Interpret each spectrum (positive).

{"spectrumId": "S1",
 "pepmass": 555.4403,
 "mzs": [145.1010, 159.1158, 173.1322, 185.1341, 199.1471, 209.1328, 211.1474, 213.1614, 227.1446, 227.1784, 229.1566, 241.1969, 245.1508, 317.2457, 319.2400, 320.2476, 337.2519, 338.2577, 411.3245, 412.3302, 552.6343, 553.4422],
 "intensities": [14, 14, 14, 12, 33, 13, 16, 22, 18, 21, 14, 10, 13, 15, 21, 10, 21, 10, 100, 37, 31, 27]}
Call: Best ion formula, uncertain: C36H59O4+. (p = 0.58). Eluted at 413 s.
Assigned peaks: 145.1010: C11H13+; 159.1158: C12H15+; 173.1322: C13H17+; 199.1471: C15H19+; 209.1328: C16H17+; 211.1474: C16H19+; 227.1784: C17H23+; 337.2519: C24H33O+; 411.3245: C28H43O2+

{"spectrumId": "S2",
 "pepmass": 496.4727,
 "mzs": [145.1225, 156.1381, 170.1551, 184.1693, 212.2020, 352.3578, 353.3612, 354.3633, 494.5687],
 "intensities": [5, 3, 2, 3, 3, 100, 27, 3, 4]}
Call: Best ion formula, uncertain: C31H62NO3+. (p = 0.86). Eluted at 404 s.
Assigned peaks: 145.1225: C8H17O2+; 352.3578: C23H46NO+

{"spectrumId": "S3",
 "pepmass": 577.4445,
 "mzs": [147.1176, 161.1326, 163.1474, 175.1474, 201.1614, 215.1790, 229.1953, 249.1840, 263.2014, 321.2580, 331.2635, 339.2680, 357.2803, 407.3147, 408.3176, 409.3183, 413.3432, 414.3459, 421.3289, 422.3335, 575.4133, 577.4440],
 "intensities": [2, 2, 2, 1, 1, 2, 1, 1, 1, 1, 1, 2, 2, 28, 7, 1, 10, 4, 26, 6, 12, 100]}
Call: Best ion formula, uncertain: C33H62NaO6+. (p = 0.71). Eluted at 407 s.
Assigned peaks: 147.1176: C11H15+; 161.1326: C12H17+; 163.1474: C12H19+; 215.1790: C16H23+; 407.3147: C25H43O4+; 421.3289: C24H46NaO4+; 577.4440: C33H62NaO6+ (precursor)

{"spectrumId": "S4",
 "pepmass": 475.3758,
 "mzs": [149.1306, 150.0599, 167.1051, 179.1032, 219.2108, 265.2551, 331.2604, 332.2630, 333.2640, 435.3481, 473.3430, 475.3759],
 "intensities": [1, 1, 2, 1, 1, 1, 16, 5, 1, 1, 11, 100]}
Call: C28H52NaO4+; most likely C28H52O4 as [M+Na]+. No structure assigned. Class: Fatty Acyls. A better scan would help confirm this. (p = 0.91). Eluted at 409 s.
Assigned peaks: 167.1051: C8H16NaO2+; 219.2108: C16H27+; 331.2604: C20H36NaO2+; 475.3759: C28H52NaO4+ (precursor)

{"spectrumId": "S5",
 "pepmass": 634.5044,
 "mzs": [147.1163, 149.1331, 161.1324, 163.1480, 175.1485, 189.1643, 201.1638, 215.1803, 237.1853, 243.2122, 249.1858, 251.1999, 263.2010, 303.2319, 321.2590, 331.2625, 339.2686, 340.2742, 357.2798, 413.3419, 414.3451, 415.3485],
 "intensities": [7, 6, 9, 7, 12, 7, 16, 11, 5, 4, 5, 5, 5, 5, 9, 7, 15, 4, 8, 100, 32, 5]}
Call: Best ion formula, uncertain: C38H68NO6+. (p = 0.68). Eluted at 406 s.
Assigned peaks: 147.1163: C11H15+; 149.1331: C11H17+; 161.1324: C12H17+; 163.1480: C12H19+; 175.1485: C13H19+; 189.1643: C14H21+; 201.1638: C15H21+; 215.1803: C16H23+; 237.1853: C15H25O2+; 249.1858: C16H25O2+; 251.1999: C16H27O2+; 263.2010: C17H27O2+; 303.2319: C20H31O2+; 331.2625: C22H35O2+; 339.2686: C24H35O+; 357.2798: C24H37O2+; 413.3419: C28H45O2+

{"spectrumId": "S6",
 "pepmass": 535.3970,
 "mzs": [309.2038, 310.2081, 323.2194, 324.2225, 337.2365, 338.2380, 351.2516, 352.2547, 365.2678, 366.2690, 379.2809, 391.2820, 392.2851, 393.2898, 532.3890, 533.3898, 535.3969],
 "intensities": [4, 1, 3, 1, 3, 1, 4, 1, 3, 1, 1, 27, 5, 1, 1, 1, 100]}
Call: Best ion formula, uncertain: C30H56NaO6+. (p = 0.58). Eluted at 412 s.
Assigned peaks: 309.2038: C16H30NaO4+; 323.2194: C17H32NaO4+; 337.2365: C20H33O4+; 365.2678: C22H37O4+; 391.2820: C22H40NaO4+

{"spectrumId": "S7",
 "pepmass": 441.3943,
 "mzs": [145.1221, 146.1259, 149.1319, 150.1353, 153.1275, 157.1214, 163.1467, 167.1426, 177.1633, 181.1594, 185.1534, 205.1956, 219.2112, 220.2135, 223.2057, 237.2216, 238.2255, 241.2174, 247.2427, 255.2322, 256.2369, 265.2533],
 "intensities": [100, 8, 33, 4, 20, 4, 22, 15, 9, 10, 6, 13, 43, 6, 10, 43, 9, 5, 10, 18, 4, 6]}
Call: Tentatively 9-octadecan-9-yloxy-9-oxononanoic acid, CCCCCCCCCC(CCCCCCCC)OC(=O)CCCCCCCC(=O)O or a related isomer (C27H52O4, [M+H]+). Class: Fatty Acyls. (p = 0.52). Eluted at 418 s.
Assigned peaks: 145.1221: C8H17O2+; 149.1319: C11H17+; 153.1275: C10H17O+; 157.1214: C9H17O2+; 167.1426: C11H19O+; 177.1633: C13H21+; 181.1594: C12H21O+; 185.1534: C11H21O2+; 205.1956: C15H25+; 219.2112: C16H27+; 223.2057: C15H27O+; 237.2216: C16H29O+; 255.2322: C16H31O2+; 265.2533: C18H33O+

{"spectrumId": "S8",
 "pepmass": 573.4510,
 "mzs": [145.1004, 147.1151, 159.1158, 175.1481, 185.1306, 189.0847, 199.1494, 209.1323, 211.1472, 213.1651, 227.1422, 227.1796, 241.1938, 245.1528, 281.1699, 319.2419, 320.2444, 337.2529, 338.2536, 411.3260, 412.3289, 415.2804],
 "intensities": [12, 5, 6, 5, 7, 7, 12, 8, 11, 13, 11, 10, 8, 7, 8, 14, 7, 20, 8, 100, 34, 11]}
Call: Best ion formula, uncertain: C36H61O5+. (p = 0.83). Eluted at 412 s.
Assigned peaks: 145.1004: C11H13+; 159.1158: C12H15+; 175.1481: C13H19+; 209.1323: C16H17+; 211.1472: C16H19+; 227.1422: C16H19O+; 227.1796: C17H23+; 245.1528: C16H21O2+; 411.3260: C28H43O2+

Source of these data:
Acquired on: maXis
Run details: method: LC-MS/MS, maXis Q-ToF, positive mode; run type: standard; material: synthetic acyl ester mixture with fatty acid C8:0
Project: Synthetic mixtures of acyl esters
Tags: acyl esters, lipid
Repository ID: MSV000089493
